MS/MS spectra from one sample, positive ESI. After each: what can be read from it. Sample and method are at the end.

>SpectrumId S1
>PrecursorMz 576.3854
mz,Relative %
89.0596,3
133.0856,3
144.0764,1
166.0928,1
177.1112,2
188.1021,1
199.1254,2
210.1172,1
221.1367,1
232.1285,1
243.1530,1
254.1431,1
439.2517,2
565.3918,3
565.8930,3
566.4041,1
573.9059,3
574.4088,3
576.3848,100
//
By mass alone: 144.0764 C5H10N3O2+, 89.0596 C4H9O2+. No formula scored well. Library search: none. Eluted at 482 s.

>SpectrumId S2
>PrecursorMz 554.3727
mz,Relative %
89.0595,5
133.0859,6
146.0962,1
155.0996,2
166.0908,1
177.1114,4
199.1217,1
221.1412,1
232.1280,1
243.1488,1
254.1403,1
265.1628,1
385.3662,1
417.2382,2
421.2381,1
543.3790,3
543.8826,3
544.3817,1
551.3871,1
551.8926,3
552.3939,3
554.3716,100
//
By mass alone: 146.0962 C10H12N+, 89.0595 C4H9O2+. No formula scored well. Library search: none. Eluted at 482 s.

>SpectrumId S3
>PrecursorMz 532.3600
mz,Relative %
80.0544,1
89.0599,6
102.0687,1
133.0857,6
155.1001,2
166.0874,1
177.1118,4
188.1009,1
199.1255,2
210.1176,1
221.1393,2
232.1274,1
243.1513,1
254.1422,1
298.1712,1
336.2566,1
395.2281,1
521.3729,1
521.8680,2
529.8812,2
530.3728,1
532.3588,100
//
By mass alone: 89.0599 C4H9O2+. No formula scored well. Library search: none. Eluted at 483 s.

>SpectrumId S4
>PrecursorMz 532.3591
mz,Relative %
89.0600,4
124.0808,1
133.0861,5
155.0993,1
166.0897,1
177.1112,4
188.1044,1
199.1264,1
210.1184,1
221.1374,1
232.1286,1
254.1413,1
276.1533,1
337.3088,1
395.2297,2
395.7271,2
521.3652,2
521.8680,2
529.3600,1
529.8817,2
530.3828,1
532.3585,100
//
By mass alone: 89.0600 C4H9O2+. No formula scored well. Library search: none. Eluted at 484 s.

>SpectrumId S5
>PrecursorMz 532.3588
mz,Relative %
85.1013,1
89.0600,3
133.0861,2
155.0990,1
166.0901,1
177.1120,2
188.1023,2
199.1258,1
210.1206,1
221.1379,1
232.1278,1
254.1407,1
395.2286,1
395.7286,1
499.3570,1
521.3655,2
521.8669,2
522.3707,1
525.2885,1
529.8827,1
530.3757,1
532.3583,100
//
By mass alone: 89.0600 C4H9O2+, 85.1013 C6H13+. No formula scored well. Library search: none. Eluted at 485 s.

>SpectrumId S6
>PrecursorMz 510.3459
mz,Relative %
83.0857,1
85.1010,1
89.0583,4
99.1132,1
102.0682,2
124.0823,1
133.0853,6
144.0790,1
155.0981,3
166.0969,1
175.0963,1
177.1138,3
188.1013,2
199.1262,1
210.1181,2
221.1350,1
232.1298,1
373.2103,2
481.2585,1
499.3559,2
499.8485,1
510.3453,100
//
Best ion formula, uncertain: C25H54NO5P2+. A better scan would help confirm this. Eluted at 485 s.

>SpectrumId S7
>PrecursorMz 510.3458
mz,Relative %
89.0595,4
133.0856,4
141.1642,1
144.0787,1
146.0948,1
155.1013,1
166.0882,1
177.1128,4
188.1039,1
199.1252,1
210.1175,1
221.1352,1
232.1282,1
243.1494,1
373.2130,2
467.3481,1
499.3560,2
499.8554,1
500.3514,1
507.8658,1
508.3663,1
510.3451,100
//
Best ion formula, uncertain: C25H54NO5P2+. A better scan would help confirm this. Eluted at 485 s.

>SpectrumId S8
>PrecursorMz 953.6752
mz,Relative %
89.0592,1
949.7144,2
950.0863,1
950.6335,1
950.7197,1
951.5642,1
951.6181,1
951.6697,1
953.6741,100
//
Best ion formula, uncertain: C48H98NaO16+. Another ion of the same compound would help confirm this. Eluted at 486 s.

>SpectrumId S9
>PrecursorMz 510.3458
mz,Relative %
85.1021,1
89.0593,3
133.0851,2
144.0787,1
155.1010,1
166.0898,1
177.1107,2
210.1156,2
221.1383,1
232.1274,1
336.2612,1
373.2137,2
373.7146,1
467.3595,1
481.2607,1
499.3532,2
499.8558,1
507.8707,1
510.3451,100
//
Best ion formula, uncertain: C25H54NO5P2+. A better scan would help confirm this. Eluted at 486 s.

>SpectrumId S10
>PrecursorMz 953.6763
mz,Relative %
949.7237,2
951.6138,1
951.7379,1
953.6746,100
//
Best ion formula, uncertain: C48H98NaO16+. Another ion of the same compound would help confirm this. Eluted at 487 s.

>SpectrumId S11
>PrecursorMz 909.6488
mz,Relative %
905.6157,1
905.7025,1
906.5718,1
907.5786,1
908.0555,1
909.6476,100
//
Best ion formula, uncertain: C46H94NaO15+. Another ion of the same compound would help confirm this. Eluted at 487 s.

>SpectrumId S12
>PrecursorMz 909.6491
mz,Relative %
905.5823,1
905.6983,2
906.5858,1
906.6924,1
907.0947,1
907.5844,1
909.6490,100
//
Best ion formula, uncertain: C46H94NaO15+. Another ion of the same compound would help confirm this. Eluted at 487 s.

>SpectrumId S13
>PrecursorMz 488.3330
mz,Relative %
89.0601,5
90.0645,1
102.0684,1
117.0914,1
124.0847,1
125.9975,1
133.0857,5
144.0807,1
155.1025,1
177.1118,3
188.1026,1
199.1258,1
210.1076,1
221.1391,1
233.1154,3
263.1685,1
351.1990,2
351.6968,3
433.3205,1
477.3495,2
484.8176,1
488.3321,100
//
By mass alone: 144.0807 C10H10N+. No formula scored well. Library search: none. Eluted at 487 s.

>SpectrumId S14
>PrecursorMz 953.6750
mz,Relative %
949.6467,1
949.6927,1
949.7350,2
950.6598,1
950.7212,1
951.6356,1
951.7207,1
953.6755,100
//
Best ion formula, uncertain: C48H98NaO16+. Another ion of the same compound would help confirm this. Eluted at 487 s.

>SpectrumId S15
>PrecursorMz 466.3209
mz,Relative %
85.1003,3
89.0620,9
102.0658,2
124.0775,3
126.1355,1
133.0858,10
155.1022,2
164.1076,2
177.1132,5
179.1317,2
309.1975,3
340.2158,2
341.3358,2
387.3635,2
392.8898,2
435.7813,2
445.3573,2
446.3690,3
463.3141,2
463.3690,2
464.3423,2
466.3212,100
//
By mass alone: 102.0658 C3H8N3O+. No formula scored well. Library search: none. Eluted at 488 s.

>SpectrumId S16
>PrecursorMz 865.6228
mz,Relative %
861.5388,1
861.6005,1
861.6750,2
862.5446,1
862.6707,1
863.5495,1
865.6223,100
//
Best ion formula, uncertain: C44H90NaO14+. Another ion of the same compound would help confirm this. Eluted at 489 s.

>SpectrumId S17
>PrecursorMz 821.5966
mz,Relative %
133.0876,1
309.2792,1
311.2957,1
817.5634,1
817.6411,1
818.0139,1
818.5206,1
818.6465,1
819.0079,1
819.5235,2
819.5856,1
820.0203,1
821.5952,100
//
Best ion formula, uncertain: C42H86NaO13+. Another ion of the same compound would help confirm this. Eluted at 489 s.

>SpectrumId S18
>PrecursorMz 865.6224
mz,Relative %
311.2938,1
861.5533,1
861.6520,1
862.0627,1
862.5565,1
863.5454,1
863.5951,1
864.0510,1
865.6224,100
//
Best ion formula, uncertain: C44H90NaO14+. Another ion of the same compound would help confirm this. Eluted at 490 s.

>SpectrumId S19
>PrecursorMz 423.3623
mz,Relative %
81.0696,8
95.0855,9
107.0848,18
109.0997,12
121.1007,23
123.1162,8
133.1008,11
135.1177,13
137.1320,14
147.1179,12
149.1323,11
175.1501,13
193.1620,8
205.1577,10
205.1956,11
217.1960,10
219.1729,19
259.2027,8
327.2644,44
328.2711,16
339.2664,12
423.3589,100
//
By mass alone: 149.1323 C11H17+, 137.1320 C10H17+, 123.1162 C9H15+, 121.1007 C9H13+, 95.0855 C7H11+, 81.0696 C6H9+. No formula scored well. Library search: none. Eluted at 490 s.

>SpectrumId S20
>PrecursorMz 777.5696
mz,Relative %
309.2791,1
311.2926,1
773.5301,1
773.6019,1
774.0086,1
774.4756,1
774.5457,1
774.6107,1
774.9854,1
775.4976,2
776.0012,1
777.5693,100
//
Ion formula C40H82NaO12+; adduct and structure open. Another ion of the same compound would help confirm this. Eluted at 491 s.

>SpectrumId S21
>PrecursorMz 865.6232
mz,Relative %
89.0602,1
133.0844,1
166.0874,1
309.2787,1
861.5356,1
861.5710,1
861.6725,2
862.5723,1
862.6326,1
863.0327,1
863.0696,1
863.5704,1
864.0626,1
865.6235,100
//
Best ion formula, uncertain: C44H90NaO14+. Another ion of the same compound would help confirm this. Eluted at 491 s.

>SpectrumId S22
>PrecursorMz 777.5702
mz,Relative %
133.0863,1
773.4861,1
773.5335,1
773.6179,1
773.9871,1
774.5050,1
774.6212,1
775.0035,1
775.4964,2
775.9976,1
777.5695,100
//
Best ion formula, uncertain: C40H82NaO12+. Another ion of the same compound would help confirm this. Eluted at 492 s.
